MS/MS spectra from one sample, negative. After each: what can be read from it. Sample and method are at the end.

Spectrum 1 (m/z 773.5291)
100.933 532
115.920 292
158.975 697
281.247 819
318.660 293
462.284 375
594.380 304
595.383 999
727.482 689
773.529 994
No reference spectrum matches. No confident formula. Precursor loses C2H6O to 727.482. The spectrum may be mixed. RT = 336 s CE 35.

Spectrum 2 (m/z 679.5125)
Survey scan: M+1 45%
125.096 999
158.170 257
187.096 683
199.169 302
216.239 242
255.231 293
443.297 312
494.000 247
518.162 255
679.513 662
Best ion formula, uncertain: C40H71O8-. RT = 334 s CE 35.

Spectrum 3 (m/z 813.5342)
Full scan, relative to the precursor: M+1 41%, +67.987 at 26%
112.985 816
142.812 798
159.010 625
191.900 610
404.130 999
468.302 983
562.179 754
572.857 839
Best ion formula, uncertain: C41H79N2NaO10P-. Another ion of the same compound would help confirm this. RT = 337 s CE 35.

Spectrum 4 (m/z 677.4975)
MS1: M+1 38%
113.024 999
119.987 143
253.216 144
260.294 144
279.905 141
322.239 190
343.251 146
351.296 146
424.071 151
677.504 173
Best ion formula, uncertain: C40H69O8-. This scan alone may not settle the call. RT = 335 s CE 35.

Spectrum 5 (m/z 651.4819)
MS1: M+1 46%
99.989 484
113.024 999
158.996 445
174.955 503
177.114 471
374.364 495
Best ion formula, uncertain: C38H67O8-. This scan alone may not settle the call. RT = 334 s CE 35.

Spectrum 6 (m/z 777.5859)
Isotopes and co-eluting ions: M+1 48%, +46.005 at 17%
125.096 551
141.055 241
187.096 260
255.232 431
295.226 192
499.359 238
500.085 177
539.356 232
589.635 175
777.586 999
Best ion formula, uncertain: C46H81O9-. RT = 335 s CE 35.

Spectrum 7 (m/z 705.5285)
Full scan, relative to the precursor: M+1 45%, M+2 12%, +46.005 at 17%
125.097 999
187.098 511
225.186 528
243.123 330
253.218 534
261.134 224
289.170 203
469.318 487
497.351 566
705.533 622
Peaks explained: 253.218 C16H29O2-, 225.186 C14H25O2-, 125.097 C8H13O-. Best ion formula, uncertain: C42H73O8-. RT = 336 s CE 35.

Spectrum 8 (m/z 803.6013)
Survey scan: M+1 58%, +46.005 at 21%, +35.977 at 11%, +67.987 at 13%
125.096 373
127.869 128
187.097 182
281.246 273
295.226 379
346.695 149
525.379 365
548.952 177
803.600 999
Fragments: 295.226 C18H31O3-, 125.096 C8H13O-. Best ion formula, uncertain: C48H83O9-. RT = 335 s CE 35.

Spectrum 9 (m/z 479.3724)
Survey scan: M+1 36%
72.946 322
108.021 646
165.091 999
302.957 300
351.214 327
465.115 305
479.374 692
C29H51O5-; most likely C29H52O5 as [M-H]-. No structure assigned. This scan alone may not settle the call. Confidence 0.92. RT = 336 s CE 35.

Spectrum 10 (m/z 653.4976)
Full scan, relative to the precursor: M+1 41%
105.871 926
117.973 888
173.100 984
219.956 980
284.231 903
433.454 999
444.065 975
Best ion formula, uncertain: C38H69O8-. This scan alone may not settle the call. Much of the strong signal is not assigned to this ion. RT = 334 s CE 35.

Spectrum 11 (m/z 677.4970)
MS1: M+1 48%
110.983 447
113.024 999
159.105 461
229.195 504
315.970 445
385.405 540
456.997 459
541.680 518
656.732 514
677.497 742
Best ion formula, uncertain: C40H69O8-. This scan alone may not settle the call. RT = 339 s CE 35.

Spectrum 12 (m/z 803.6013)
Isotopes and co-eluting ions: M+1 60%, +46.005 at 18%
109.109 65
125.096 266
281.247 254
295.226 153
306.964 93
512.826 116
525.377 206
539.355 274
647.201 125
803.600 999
Assigned ions: 539.355 C30H51O8-, 281.247 C18H33O2-, 125.096 C8H13O-. Best ion formula, uncertain: C48H83O9-. RT = 338 s CE 35.

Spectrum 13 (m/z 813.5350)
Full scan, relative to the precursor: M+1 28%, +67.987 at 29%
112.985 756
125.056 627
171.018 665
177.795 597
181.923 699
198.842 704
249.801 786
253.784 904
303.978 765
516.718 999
Best ion formula, uncertain: C41H79N2NaO10P-. Another ion of the same compound would help confirm this. Much of the strong signal is not assigned to this ion. RT = 333 s CE 35.

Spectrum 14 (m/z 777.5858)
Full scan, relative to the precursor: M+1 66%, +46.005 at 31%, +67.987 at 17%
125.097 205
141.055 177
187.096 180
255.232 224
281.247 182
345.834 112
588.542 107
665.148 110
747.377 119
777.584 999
Best ion formula, uncertain: C46H81O9-. RT = 338 s CE 35.

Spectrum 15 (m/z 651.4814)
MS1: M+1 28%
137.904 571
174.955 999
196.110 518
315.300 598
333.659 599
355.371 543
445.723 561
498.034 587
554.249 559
Best ion formula, uncertain: C38H67O8-. This scan alone may not settle the call. Much of the strong signal is not assigned to this ion. RT = 339 s CE 35.

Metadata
Sample origin: Homo sapiens
Instrument: Obitrap ID-X Tribrid
Run details: clinical group: deceased body donor; time: 2-10 days (fresh, pre-placement); decomposition stage: Fresh; method: HILIC, negative ESI, metabolomics; material: tibial bone
Dataset: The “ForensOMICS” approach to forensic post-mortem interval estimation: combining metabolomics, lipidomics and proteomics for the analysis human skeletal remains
